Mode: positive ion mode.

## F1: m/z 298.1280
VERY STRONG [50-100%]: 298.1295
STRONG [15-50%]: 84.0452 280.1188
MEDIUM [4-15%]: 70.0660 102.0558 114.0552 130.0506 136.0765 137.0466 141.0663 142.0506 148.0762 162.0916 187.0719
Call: Ion formula probably C14H20NO6+. Confidence 0.69. Elutes at 253 s.
Peak formulas, by exact mass: 70.0660 = C4H8N+ | 84.0452 = C4H6NO+ | 102.0558 = C4H8NO2+ | 114.0552 = C5H8NO2+ | 130.0506 = C5H8NO3+ | 136.0765 = C8H10NO+ | 142.0506 = C6H8NO3+ | 148.0762 = C9H10NO+ | 162.0916 = C10H12NO+ | 280.1188 = C14H18NO5+ loss of H2O | 298.1295 = precursor
Ranked candidates for C14H19NO6 [M+H]+: COc1ccc(C=NC2C(O)OC(CO)C(O)C2O)cc1: 0.19 | COc1ccc(C=NC(C=O)C(O)C(O)C(O)CO)cc1: 0.04 | something else: 0.77

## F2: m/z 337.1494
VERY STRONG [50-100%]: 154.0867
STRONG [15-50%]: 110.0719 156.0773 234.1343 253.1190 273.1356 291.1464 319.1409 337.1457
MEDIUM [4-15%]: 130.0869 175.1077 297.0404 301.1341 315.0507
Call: Mass differences fit H2O to 319.1409, CH2O2 to 291.1464, CH2O2 + H2O to 273.1356. Ranked ion formulas (unconfirmed): C15H21N4O5+, score 0.52. The first would be C15H20N4O5 as [M+H]+. Assuming C15H21N4O5+: fragments: 319.1409 C15H19N4O4+, 291.1464 C14H19N4O3+, 273.1356 C14H17N4O2+, 253.1190 C12H17N2O4+, 175.1077 C7H15N2O3+, 156.0773 C6H10N3O2+, 154.0867 C8H12NO2+, 130.0869 C6H12NO2+, 110.0719 C5H8N3+. Elutes at 253 s.

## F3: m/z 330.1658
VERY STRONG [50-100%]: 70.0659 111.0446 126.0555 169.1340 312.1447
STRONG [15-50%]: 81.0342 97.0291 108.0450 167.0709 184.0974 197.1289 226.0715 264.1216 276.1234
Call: Small ions: 169.1340 C9H17N2O+, 126.0555 C6H8NO2+, 111.0446 C6H7O2+, 108.0450 C6H6NO+, 97.0291 C5H5O2+, 81.0342 C5H5O+, 70.0659 C4H8N+. Often a marker: 70.0659 (proline immonium); isomers are possible. Elutes at 253 s.

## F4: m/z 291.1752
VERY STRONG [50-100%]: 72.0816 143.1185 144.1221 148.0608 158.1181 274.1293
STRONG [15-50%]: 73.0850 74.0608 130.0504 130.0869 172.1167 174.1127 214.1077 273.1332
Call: Small ions: 158.1181 C8H16NO2+, 143.1185 C7H15N2O+, 130.0869 C6H12NO2+, 130.0504 C5H8NO3+, 74.0608 C3H8NO+, 72.0816 C4H10N+. Elutes at 253 s.

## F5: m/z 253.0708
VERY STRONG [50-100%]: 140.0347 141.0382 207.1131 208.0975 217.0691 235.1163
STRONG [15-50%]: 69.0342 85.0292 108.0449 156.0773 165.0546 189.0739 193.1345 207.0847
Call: Small ions: 156.0773 C6H10N3O2+, 108.0449 C6H6NO+, 85.0292 C4H5O2+, 69.0342 C4H5O+. Elutes at 253 s.

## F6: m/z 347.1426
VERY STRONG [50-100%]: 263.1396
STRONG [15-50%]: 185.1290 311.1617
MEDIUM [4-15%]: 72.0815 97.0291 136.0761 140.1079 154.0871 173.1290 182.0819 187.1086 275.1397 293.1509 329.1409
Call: Small ions: 173.1290 C8H17N2O2+, 140.1079 C8H14NO+, 136.0761 C8H10NO+, 97.0291 C5H5O2+, 72.0815 C4H10N+. Elutes at 254 s.

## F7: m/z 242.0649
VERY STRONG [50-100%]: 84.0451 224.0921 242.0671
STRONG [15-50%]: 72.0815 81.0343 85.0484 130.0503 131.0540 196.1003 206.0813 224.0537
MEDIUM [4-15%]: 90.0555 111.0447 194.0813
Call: Small ions: 130.0503 C5H8NO3+, 111.0447 C6H7O2+, 90.0555 C3H8NO2+, 84.0451 C4H6NO+, 81.0343 C5H5O+, 72.0815 C4H10N+. Often a marker: 84.0451 (glutamate or glutamine fragment); isomers are possible. Elutes at 254 s.

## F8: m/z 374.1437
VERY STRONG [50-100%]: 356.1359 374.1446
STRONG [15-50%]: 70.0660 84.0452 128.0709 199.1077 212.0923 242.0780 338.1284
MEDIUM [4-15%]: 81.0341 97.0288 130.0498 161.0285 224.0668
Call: Mass differences fit H2O to 356.1359, C6H10O5 to 212.0923. Small ions: 128.0709 C6H10NO2+, 97.0288 C5H5O2+, 84.0452 C4H6NO+, 81.0341 C5H5O+, 70.0660 C4H8N+. Often a marker: 84.0452 (glutamate or glutamine fragment), 70.0660 (proline immonium); isomers are possible. Elutes at 254 s.

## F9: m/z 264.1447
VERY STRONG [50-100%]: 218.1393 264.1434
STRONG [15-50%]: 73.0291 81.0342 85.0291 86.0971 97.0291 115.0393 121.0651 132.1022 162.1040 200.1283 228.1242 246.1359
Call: Mass differences fit H2O to 246.1359, 2 H2O to 228.1242, CH2O2 to 218.1393, C5H8O4 to 132.1022. Small ions: 132.1022 C6H14NO2+, 115.0393 C5H7O3+, 86.0971 C5H12N+, 85.0291 C4H5O2+, 73.0291 C3H5O2+. Often a marker: 86.0971 (leucine or isoleucine immonium); isomers are possible. Elutes at 254 s.

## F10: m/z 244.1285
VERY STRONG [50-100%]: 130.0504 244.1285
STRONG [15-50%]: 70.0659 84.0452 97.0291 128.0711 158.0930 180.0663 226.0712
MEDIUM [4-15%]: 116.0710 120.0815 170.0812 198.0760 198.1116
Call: Small ions: 158.0930 C6H12N3O2+, 130.0504 C5H8NO3+, 128.0711 C6H10NO2+, 116.0710 C5H10NO2+, 97.0291 C5H5O2+, 84.0452 C4H6NO+, 70.0659 C4H8N+. Often a marker: 84.0452 (glutamate or glutamine fragment), 70.0659 (proline immonium); isomers are possible. Elutes at 254 s.

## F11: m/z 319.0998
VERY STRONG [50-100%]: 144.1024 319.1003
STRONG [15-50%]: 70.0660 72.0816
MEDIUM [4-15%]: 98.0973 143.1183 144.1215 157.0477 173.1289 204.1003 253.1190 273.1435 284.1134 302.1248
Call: Mass differences fit C6H10O5 to 157.0477. Small ions: 144.1024 C7H14NO2+, 98.0973 C6H12N+, 72.0816 C4H10N+, 70.0660 C4H8N+. Often a marker: 70.0660 (proline immonium); isomers are possible. Elutes at 254 s.

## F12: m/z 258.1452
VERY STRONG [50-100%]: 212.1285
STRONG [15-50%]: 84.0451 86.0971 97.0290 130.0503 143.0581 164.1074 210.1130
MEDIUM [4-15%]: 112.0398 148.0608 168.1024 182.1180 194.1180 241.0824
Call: Small ions: 164.1074 C10H14NO+, 130.0503 C5H8NO3+, 112.0398 C5H6NO2+, 97.0290 C5H5O2+, 86.0971 C5H12N+, 84.0451 C4H6NO+. Often a marker: 86.0971 (leucine or isoleucine immonium), 84.0451 (glutamate or glutamine fragment); isomers are possible. Ranked ion formulas (unconfirmed): C11H20N3O4+, score 0.11. Elutes at 254 s.

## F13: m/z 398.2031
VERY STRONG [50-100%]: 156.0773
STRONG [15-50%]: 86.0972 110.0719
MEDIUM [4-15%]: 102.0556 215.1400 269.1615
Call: [M+H]+ of C17H27N5O6; a weak lead is CC(C)CC(NC(=O)C(N)CCC(=O)O)C(=O)NC(Cc1cnc[nH]1)C(=O)O or something close to it. Confidence 0.51. Elutes at 254 s.
Peak formulas, by exact mass: 86.0972 = C5H12N+ | 102.0556 = C4H8NO2+ | 110.0719 = C5H8N3+ | 156.0773 = C6H10N3O2+ | 215.1400 = C10H19N2O3+ | 269.1615 = C12H21N4O3+

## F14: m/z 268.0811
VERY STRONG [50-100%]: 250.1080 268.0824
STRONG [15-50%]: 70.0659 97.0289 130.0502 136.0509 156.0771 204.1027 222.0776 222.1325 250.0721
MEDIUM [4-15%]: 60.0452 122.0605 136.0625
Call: Mass differences fit H2O to 250.0721, CH2O2 to 222.0776. Small ions: 156.0771 C6H10N3O2+, 136.0625 C5H6N5+, 130.0502 C5H8NO3+, 122.0605 C7H8NO+, 97.0289 C5H5O2+, 70.0659 C4H8N+. Often a marker: 136.0625 (protonated adenine), 70.0659 (proline immonium); isomers are possible. Elutes at 255 s.

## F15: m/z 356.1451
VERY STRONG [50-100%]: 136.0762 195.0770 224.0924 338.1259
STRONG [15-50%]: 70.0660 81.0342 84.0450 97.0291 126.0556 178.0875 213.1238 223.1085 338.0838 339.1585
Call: Small ions: 136.0762 C8H10NO+, 126.0556 C6H8NO2+, 97.0291 C5H5O2+, 84.0450 C4H6NO+, 81.0342 C5H5O+, 70.0660 C4H8N+. Often a marker: 136.0762 (tyrosine immonium), 84.0450 (glutamate or glutamine fragment), 70.0660 (proline immonium); isomers are possible. Elutes at 255 s.

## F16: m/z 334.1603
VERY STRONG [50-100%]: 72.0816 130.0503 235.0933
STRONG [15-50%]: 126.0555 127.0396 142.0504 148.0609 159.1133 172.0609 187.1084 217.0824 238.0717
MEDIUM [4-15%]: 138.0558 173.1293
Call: [M+H]+ of C13H23N3O7; a weak lead is Val-Ser-Glu, CC(C)C(N)C(=O)NC(CO)C(=O)NC(CCC(=O)O)C(=O)O or something close to it. Confidence 0.51. Elutes at 255 s.
Peak formulas, by exact mass: 72.0816 = C4H10N+ | 126.0555 = C6H8NO2+ | 127.0396 = C6H7O3+ | 130.0503 = C5H8NO3+ | 138.0558 = C7H8NO2+ | 142.0504 = C6H8NO3+ | 148.0609 = C5H10NO4+ | 159.1133 = C7H15N2O2+ | 172.0609 = C7H10NO4+ | 173.1293 = C8H17N2O2+ | 187.1084 = C8H15N2O3+ | 217.0824 = C8H13N2O5+ | 235.0933 = C8H15N2O6+ loss of C5H9NO | 238.0717 = C11H12NO5+ loss of C2H12N2O2
Ranked candidates for C13H23N3O7 [M+H]+: Val-Ser-Glu, CC(C)C(N)C(=O)NC(CO)C(=O)NC(CCC(=O)O)C(=O)O: 0.16 | something else: 0.84

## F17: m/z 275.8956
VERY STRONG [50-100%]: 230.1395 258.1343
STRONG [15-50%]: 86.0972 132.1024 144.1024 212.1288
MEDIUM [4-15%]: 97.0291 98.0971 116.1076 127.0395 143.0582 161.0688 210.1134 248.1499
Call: Not annotated. Elutes at 255 s.

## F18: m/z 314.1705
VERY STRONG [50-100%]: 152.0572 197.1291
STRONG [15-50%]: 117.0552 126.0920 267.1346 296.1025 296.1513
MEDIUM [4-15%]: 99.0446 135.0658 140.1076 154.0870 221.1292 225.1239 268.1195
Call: Small ions: 154.0870 C8H12NO2+, 140.1076 C8H14NO+, 135.0658 C5H11O4+, 126.0920 C7H12NO+, 117.0552 C5H9O3+, 99.0446 C5H7O2+. Elutes at 255 s.

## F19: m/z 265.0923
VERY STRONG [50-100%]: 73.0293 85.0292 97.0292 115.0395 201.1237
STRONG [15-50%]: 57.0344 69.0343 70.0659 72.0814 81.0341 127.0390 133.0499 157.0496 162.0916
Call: Mass differences fit C5H8O4 to 133.0499, C6H12O6 to 85.0292. Small ions: 133.0499 C5H9O4+, 115.0395 C5H7O3+, 97.0292 C5H5O2+, 85.0292 C4H5O2+, 81.0341 C5H5O+, 73.0293 C3H5O2+, 72.0814 C4H10N+, 70.0659 C4H8N+, 69.0343 C4H5O+. Often a marker: 70.0659 (proline immonium); isomers are possible. Elutes at 255 s.

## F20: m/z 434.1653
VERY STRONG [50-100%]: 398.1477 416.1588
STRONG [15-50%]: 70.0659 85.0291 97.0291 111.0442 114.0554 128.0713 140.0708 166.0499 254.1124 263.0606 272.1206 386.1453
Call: Small ions: 140.0708 C7H10NO2+, 128.0713 C6H10NO2+, 114.0554 C5H8NO2+, 111.0442 C6H7O2+, 97.0291 C5H5O2+, 85.0291 C4H5O2+, 70.0659 C4H8N+. Often a marker: 70.0659 (proline immonium); isomers are possible. Elutes at 255 s.

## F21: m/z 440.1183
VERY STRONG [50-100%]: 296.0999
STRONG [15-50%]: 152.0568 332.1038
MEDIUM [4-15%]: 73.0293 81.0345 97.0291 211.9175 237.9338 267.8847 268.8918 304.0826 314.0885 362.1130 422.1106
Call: Small ions: 97.0291 C5H5O2+. Ranked ion formulas (unconfirmed): C19H21F2N3O5P+, score 0.08. Elutes at 255 s.

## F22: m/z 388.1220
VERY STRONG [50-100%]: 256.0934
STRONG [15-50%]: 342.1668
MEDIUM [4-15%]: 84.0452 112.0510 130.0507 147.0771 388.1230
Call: Small ions: 147.0771 C5H11N2O3+, 130.0507 C5H8NO3+, 112.0510 C4H6N3O+. Elutes at 256 s.

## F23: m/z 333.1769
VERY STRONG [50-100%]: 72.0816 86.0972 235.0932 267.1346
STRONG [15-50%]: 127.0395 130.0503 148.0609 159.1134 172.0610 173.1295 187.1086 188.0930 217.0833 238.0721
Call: Small ions: 173.1295 C8H17N2O2+, 159.1134 C7H15N2O2+, 148.0609 C5H10NO4+, 130.0503 C5H8NO3+, 127.0395 C6H7O3+, 86.0972 C5H12N+, 72.0816 C4H10N+. Often a marker: 86.0972 (leucine or isoleucine immonium); isomers are possible. Elutes at 256 s.

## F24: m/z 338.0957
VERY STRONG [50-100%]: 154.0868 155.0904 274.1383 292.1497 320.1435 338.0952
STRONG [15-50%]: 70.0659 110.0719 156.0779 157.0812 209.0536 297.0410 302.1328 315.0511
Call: Mass differences fit C5H7NO3 to 209.0536. Small ions: 156.0779 C6H10N3O2+, 154.0868 C8H12NO2+, 110.0719 C5H8N3+, 70.0659 C4H8N+. Often a marker: 110.0719 (histidine immonium), 70.0659 (proline immonium); isomers are possible. Elutes at 256 s.

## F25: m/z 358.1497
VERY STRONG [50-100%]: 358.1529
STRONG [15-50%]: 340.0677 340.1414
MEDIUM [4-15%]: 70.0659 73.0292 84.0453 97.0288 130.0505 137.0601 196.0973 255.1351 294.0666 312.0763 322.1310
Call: C16H24NO8+; most likely C16H23NO8 as [M+H]+. No structure assigned. Confidence 0.71. Elutes at 256 s.
Peak formulas, by exact mass: 70.0659 = C4H8N+ | 73.0292 = C3H5O2+ | 84.0453 = C4H6NO+ | 97.0288 = C5H5O2+ | 130.0505 = C5H8NO3+ | 137.0601 = C8H9O2+ | 196.0973 = C10H14NO3+ | 322.1310 = C16H20NO6+ loss of 2 H2O | 340.1414 = C16H22NO7+ loss of H2O | 358.1529 = precursor

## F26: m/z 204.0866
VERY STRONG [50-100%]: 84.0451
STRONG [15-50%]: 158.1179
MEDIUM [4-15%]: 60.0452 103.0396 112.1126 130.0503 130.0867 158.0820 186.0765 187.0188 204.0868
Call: C8H14NO5+; most likely C8H13NO5 as [M+H]+. No structure assigned. Confidence 0.83. Elutes at 256 s.
Peak formulas, by exact mass: 60.0452 = C2H6NO+ | 84.0451 = C4H6NO+ | 103.0396 = C4H7O3+ | 130.0503 = C5H8NO3+ loss of C3H6O2 | 130.0867 = C6H12NO2+ loss of C2H2O3 | 158.0820 = C7H12NO3+ loss of CH2O2 | 186.0765 = C8H12NO4+ loss of H2O | 204.0868 = precursor

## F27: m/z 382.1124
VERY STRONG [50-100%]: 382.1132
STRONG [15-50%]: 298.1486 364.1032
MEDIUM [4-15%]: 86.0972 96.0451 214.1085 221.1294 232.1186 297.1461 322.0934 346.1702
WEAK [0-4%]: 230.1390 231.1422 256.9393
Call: Ion formula probably C15H21NNaO9+. Elutes at 257 s.

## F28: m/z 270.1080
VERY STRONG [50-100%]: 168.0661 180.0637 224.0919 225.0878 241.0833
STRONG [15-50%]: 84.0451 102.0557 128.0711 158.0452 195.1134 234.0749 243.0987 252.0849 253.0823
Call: Mass differences fit NH3 to 253.0823, HCN to 243.0987, CH3NO to 225.0878. Small ions: 168.0661 C8H10NO3+, 128.0711 C6H10NO2+, 102.0557 C4H8NO2+, 84.0451 C4H6NO+. Often a marker: 84.0451 (glutamate or glutamine fragment); isomers are possible. Elutes at 257 s.

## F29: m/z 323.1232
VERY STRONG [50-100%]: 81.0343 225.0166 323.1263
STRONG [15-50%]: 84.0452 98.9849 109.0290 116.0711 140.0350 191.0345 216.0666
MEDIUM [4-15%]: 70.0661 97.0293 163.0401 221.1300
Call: Small ions: 140.0350 C6H6NO3+, 116.0711 C5H10NO2+, 109.0290 C6H5O2+, 97.0293 C5H5O2+, 84.0452 C4H6NO+, 81.0343 C5H5O+. Often a marker: 84.0452 (glutamate or glutamine fragment); isomers are possible. Elutes at 257 s.

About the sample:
Source given for the study: cereal vinegar sediment (food)
MS platform: Q Exactive HF-X
Material: cereal vinegar sediment
Method: positive mode, HSS T3, Q Exactive HF-X
Extract: 80% methanol
Dataset: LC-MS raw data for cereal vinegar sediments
Keywords: cereal vinegar sediment, LC-MS
MassIVE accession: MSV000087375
